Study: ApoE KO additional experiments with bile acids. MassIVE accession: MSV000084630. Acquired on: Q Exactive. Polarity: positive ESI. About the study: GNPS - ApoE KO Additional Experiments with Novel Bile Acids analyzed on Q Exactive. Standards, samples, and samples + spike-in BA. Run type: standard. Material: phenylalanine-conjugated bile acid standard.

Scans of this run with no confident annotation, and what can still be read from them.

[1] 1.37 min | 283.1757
strong (>30%): 89.060 [C4H9O2+] 133.086 [C6H13O3+]
medium (5-30%): 69.071 [C5H9+] 74.932 81.070 [C6H9+] 83.086 [C6H11+] 93.071 [C7H9+] 95.086 [C7H11+] 97.102 [C7H13+] 107.071 [C4H11O3+] 109.102 [C8H13+] 177.112 [C8H17O4+] 254.836 283.174 [C12H27O7+ precursor]
Likely Hexaethylene glycol, OCCOCCOCCOCCOCCOCCO (C12H26O7, [M+H]+). Confidence 0.84.
Candidates for C12H26O7 [M+H]+, with the chance of each: Hexaethylene glycol, OCCOCCOCCOCCOCCOCCO 0.84; not listed 0.16

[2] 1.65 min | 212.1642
strong (>30%): 70.066 [C4H8N+] 71.069 86.097 [C5H12N+] 87.100 97.102 [C7H13+] 170.191 184.153
medium (5-30%): 60.045 [C2H6NO+] 69.071 [C5H9+] 83.086 [C6H11+] 98.061 [C5H8NO+] 149.133 [C11H17+] 167.143 [C11H19O+] 171.113
Best ion formula, uncertain: C12H22NO2+. Confidence 0.53.
Candidates for C12H21NO2 [M+H]+, with the chance of each: undecanoyl isocyanate, CCCCCCCCCCC(=O)N=C=O 0.19; azacyclotridecane-2,13-dione, O=C1CCCCCCCCCCC(=O)N1 0.03; not listed 0.78

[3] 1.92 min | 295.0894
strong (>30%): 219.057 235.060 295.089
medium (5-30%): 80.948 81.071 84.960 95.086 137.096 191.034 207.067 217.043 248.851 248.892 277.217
Neutral losses: C6H6 to 217.043. By mass alone: 95.086 C7H11+, 81.071 C6H9+. No confident formula. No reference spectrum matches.

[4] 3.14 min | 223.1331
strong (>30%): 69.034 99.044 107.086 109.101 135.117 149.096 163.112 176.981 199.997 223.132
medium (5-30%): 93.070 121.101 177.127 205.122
Neutral losses: H2O to 205.122, CH2O2 to 177.127, C2H4O2 to 163.112. By mass alone: 163.112 C11H15O+, 135.117 C10H15+, 121.101 C9H13+, 109.101 C8H13+, 107.086 C8H11+, 99.044 C5H7O2+, 93.070 C7H9+, 69.034 C4H5O+. No confident formula. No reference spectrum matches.

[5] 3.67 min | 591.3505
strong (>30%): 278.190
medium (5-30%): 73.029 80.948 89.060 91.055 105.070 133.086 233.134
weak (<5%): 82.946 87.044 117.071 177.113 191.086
By mass alone: 133.086 C6H13O3+, 105.070 C8H9+, 91.055 C7H7+, 89.060 C4H9O2+, 73.029 C3H5O2+. Formula candidates: C29H55N2O6S2+, score 0.08. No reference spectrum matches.

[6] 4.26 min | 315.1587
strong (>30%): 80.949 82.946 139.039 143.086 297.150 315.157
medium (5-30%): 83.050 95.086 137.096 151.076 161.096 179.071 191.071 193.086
By mass alone: 143.086 C11H11+, 139.039 C7H7O3+, 137.096 C9H13O+, 95.086 C7H11+, 83.050 C5H7O+. No confident formula. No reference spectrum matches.

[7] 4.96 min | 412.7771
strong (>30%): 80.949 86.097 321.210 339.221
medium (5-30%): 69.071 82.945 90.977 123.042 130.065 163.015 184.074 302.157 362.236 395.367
By mass alone: 130.065 C9H8N+, 86.097 C5H12N+, 69.071 C5H9+. No confident formula. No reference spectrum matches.

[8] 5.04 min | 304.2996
strong (>30%): 91.055 [C7H7+] 304.300 [C21H38N+ precursor]
medium (5-30%): 58.066 [C3H8N+] 212.238 [C14H30N+]
weak (<5%): 80.949 90.977 115.881 136.112 [C9H14N+] 191.106 213.147 263.127 263.161 263.198 271.217
Tentatively Benzododecinium, CCCCCCCCCCCC[N+](C)(C)Cc1ccccc1 or a related isomer (C21H38N, [M]+). The call may need more than this one scan. Confidence 0.54.
Candidates for C21H38N [M]+, with the chance of each: Benzododecinium, CCCCCCCCCCCC[N+](C)(C)Cc1ccccc1 0.54; not listed 0.46

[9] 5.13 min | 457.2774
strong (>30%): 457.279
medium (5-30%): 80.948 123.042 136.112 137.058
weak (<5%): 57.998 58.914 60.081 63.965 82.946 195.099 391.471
By mass alone: 136.112 C9H14N+, 60.081 C3H10N+. No confident formula. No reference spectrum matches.

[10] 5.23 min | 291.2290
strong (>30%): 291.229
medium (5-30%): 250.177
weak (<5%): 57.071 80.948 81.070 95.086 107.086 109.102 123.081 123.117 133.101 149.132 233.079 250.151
By mass alone: 123.117 C9H15+, 109.102 C8H13+, 95.086 C7H11+, 81.070 C6H9+, 57.071 C4H9+. No confident formula. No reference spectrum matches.

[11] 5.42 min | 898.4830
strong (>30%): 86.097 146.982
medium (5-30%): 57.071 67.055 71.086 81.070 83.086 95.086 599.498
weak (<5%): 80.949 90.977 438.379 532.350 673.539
By mass alone: 95.086 C7H11+, 86.097 C5H12N+, 83.086 C6H11+, 81.070 C6H9+, 71.086 C5H11+, 67.055 C5H7+. No confident formula. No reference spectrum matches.

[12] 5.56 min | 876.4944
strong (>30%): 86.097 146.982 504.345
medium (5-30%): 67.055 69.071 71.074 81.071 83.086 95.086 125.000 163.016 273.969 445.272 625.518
By mass alone: 95.086 C7H11+, 86.097 C5H12N+, 83.086 C6H11+, 81.071 C6H9+, 69.071 C5H9+. No confident formula. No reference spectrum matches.

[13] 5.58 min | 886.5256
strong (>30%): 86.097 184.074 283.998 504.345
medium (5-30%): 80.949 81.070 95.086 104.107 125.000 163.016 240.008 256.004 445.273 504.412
By mass alone: 104.107 C5H14NO+, 95.086 C7H11+, 86.097 C5H12N+, 81.070 C6H9+. No confident formula. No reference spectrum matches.

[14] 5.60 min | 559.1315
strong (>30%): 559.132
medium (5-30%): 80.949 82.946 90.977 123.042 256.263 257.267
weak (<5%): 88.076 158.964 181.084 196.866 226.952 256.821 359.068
By mass alone: 88.076 C4H10NO+. No confident formula. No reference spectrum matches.

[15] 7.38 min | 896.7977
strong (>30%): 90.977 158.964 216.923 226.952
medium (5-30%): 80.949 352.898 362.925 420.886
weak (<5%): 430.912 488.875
Likely salt cluster ion: C12H12O24ClNa14+. Confidence 0.86.

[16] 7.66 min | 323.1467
strong (>30%): 323.147 [C15H24NaO6+ precursor]
medium (5-30%): 123.042 [C5H8NaO2+] 177.089 [C9H14NaO2+] 235.131 [C12H20NaO3+] 265.105 [C12H18NaO5+]
weak (<5%): 137.057 [C6H10NaO2+] 179.068 [C8H12NaO3+] 193.084 [C9H14NaO3+] 209.078 [C9H14NaO4+] 219.100 [C11H16NaO3+] 237.110 249.109 263.126 [C13H20NaO4+] 277.141
Likely formula C15H24O6 ([M+Na]+, ion C15H24NaO6+). Confidence 0.88.

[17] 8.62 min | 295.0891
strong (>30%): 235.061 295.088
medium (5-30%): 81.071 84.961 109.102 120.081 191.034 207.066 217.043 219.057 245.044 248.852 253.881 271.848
Neutral losses: C6H6 to 217.043. No confident formula. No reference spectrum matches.
